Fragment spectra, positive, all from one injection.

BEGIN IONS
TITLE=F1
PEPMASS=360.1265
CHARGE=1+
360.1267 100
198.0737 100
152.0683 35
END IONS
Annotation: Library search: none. Ranked ion formulas (unconfirmed): C13H23NNaO9+ 0.77. The first would be C13H23NO9 as [M+Na]+. Assuming C13H23NNaO9+: fragments: 198.0737 C7H13NNaO4+, 152.0683 C6H11NNaO2+. Mass differences fit C6H10O5 to 198.0737. Observed at 217 s.

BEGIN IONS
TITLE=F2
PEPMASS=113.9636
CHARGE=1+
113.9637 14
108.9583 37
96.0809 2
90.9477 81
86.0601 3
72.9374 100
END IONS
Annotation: Reads as iron adduct ion (FeC2H4NO+). Observed at 200 s.

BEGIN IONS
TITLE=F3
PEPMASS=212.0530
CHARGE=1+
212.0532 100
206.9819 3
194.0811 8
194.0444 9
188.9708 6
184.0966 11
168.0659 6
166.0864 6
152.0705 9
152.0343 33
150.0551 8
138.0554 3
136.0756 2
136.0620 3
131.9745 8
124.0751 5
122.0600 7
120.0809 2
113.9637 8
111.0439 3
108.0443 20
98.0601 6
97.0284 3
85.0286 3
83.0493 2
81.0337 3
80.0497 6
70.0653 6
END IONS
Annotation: Tentatively N-acetyl-dl-glutamic acid, CC(=O)NC(CCC(=O)O)C(=O)O (C7H11NO5, [M+Na]+). Class: Carboxylic acids and derivatives. This ion alone may not settle the call. Observed at 214 s.
Peak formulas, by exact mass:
  212.0532 = C7H11NNaO5+ (precursor)
  152.0343 = C7H6NO3+ loss of H5NaO2
  138.0554 = C7H8NO2+ loss of H3NaO3
  111.0439 = C6H7O2+
  108.0443 = C6H6NO+
  98.0601 = C5H8NO+
  97.0284 = C5H5O2+
  85.0286 = C4H5O2+
  83.0493 = C5H7O+
  81.0337 = C5H5O+
  80.0497 = C5H6N+
  70.0653 = C4H8N+

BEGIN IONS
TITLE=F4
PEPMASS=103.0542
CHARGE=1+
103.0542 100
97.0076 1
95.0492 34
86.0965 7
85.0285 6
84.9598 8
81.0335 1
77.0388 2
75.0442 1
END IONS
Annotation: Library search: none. Formula: undetermined. Fragments with one fitting formula: 77.0388 C6H5+. Observed at 210 s.

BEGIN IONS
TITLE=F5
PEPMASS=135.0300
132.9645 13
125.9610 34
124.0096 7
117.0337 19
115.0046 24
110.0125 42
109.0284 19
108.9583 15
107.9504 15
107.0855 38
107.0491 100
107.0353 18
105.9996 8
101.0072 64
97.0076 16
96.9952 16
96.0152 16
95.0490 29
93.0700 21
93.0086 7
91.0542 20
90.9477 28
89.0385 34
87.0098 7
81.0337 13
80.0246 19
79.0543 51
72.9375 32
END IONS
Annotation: Composition C5H3N4O+; not identified further. This scan alone may not settle the call. Some main peaks are unassigned, so the spectrum may be mixed. Observed at 208 s.

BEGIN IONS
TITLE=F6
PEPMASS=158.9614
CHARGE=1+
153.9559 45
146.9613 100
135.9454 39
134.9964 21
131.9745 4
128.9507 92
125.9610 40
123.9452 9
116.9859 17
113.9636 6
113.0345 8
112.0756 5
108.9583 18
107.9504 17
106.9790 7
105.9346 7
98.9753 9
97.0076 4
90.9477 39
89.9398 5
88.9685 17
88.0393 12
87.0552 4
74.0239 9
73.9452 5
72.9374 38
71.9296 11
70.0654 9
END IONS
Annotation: Likely inorganic or metal-containing ion. Observed at 220 s.

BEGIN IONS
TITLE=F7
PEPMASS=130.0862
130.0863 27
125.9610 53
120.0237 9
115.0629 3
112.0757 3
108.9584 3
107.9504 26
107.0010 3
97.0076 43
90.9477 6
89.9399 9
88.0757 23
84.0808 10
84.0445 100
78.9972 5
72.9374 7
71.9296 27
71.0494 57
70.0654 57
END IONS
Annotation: Ion C6H12NO2+, likely [M+H]+ of C6H11NO2; structure open. Observed at 195 s.
Peak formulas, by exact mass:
  130.0863 = C6H12NO2+ (precursor)
  88.0757 = C4H10NO+ loss of C2H2O
  84.0808 = C5H10N+ loss of CH2O2
  84.0445 = C4H6NO+ loss of C2H6O
  71.0494 = C4H7O+ loss of C2H5NO
  70.0654 = C4H8N+ loss of C2H4O2
Structure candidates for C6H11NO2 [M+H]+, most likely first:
  4-Acetamidobutanal, CC(=O)NCCCC=O (0.15)
  other (0.85)

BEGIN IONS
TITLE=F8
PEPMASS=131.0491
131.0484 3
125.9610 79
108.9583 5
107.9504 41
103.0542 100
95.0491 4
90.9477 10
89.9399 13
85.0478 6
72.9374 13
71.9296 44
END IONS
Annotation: Tentatively Cinnamic acid, O=C(O)C=Cc1ccccc1 (C9H8O2, [M+H-H2O]+). Some main peaks are unassigned, so the spectrum may be mixed. Observed at 213 s.

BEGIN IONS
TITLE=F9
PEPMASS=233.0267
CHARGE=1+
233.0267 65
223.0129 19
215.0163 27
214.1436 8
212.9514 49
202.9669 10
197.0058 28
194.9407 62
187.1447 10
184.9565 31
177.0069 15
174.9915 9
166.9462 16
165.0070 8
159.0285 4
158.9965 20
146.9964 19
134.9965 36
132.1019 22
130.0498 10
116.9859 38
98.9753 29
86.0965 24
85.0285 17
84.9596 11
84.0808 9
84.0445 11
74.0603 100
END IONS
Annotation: Reads as calcium adduct ion (CaC6H13N2O3S+). Observed at 209 s.

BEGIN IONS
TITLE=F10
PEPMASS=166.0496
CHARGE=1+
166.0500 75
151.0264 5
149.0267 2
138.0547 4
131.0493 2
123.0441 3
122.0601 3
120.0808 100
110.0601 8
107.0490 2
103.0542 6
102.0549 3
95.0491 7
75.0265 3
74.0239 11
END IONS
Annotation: Composition C8H8NO3+; not identified further. This scan alone may not settle the call. Some main peaks are unassigned, so the spectrum may be mixed. Observed at 196 s.

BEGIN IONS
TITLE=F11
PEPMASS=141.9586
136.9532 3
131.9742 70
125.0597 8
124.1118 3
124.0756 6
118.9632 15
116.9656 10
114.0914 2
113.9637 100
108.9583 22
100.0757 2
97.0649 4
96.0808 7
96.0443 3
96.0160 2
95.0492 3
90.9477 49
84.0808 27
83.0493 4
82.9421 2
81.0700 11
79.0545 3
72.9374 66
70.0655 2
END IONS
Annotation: Likely inorganic or metal-containing ion. Observed at 195 s.

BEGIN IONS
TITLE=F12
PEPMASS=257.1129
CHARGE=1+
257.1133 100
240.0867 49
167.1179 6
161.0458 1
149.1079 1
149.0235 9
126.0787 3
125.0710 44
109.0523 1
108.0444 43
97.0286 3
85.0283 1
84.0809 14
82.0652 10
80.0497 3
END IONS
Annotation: Tentatively 1-(beta-Ribofuranosyl)-1,4-dihydronicotinamide, NC(=O)C1=CN(C2OC(CO)C(O)C2O)C=CC1 (C11H16N2O5, [M+H]+). Observed at 218 s.
Peak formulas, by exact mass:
  257.1133 = C11H17N2O5+ (precursor)
  240.0867 = C11H14NO5+ loss of NH3
  167.1179 = C9H15N2O+ loss of C2H2O4
  149.0235 = C8H5O3+
  125.0710 = C6H9N2O+
  108.0444 = C6H6NO+
  97.0286 = C5H5O2+
  84.0809 = C5H10N+
  82.0652 = C5H8N+
  80.0497 = C5H6N+
Structure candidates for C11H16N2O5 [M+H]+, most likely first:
  1-(beta-Ribofuranosyl)-1,4-dihydronicotinamide, NC(=O)C1=CN(C2OC(CO)C(O)C2O)C=CC1 (0.57)
  NC(=O)C1=CN(C2(O)COC(CO)C2O)C=CC1 (0.03)
  other (0.40)

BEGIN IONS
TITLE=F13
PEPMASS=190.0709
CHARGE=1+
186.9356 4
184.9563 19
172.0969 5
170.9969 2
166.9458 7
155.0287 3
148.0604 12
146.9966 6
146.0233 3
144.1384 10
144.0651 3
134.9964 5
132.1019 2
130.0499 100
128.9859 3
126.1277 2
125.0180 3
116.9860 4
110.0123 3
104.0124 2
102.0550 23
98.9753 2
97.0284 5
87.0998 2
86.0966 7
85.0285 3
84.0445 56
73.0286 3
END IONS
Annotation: Tentatively N-acetyl-dl-glutamic acid, CC(=O)NC(CCC(=O)O)C(=O)O (C7H11NO5, [M+H]+). Class: Carboxylic acids and derivatives. Observed at 215 s.
Peak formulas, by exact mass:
  148.0604 = C5H10NO4+ loss of C2H2O
  130.0499 = C5H8NO3+ loss of C2H4O2
  102.0550 = C4H8NO2+ loss of C3H4O3
  97.0284 = C5H5O2+ loss of C2H7NO3
  84.0445 = C4H6NO+
Structure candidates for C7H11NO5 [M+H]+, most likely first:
  N-acetyl-dl-glutamic acid, CC(=O)NC(CCC(=O)O)C(=O)O (0.56)
  other (0.44)

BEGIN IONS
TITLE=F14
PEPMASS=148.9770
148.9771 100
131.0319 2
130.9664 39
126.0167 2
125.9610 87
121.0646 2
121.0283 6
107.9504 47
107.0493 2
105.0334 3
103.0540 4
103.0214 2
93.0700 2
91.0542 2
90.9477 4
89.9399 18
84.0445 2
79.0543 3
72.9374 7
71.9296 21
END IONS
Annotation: Reads as iron adduct ion (FeC2H7NO3+). Observed at 196 s.

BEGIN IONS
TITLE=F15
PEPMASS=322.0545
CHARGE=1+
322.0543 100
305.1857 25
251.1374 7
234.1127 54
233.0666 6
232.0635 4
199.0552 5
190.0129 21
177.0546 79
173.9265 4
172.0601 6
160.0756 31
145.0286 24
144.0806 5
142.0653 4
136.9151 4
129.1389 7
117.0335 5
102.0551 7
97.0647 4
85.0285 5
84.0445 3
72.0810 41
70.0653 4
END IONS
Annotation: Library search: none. Formula: undetermined. Mass differences fit C5H8O4 to 190.0129. Fragments with one fitting formula: 142.0653 C10H8N+, 102.0551 C4H8NO2+, 97.0647 C6H9O+, 85.0285 C4H5O2+, 72.0810 C4H10N+. Observed at 209 s.

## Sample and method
Source: Solanum lycopersicum
Instrument: Q Exactive
Extract: methanol-water (1:1)
Method: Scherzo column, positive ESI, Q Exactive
Material: Leaves
Project: Tomato Endophyte Positive Mode
MassIVE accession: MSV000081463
